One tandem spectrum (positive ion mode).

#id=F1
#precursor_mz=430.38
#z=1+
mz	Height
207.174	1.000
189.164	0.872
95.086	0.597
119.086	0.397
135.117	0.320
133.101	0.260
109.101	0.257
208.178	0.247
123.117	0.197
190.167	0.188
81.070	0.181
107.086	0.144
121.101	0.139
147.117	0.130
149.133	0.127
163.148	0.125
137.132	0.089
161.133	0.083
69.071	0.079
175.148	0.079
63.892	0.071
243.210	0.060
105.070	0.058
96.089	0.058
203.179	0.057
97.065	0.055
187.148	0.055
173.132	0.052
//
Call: By mass alone: 163.148 C12H19+, 137.132 C10H17+, 119.086 C9H11+, 109.101 C8H13+, 107.086 C8H11+, 105.070 C8H9+, 97.065 C6H9O+, 95.086 C7H11+, 81.070 C6H9+, 69.071 C5H9+. tR 365 s.

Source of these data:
Source: Euphorbiaceae
Instrument: Q-Exactive Plus
Preparation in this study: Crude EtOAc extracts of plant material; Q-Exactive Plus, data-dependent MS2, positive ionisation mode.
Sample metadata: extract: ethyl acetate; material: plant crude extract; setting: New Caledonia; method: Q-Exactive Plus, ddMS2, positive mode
Dataset: New Caledonian Euphorbiaceae part1
Keywords: euphorbiaceae, new-caledonia
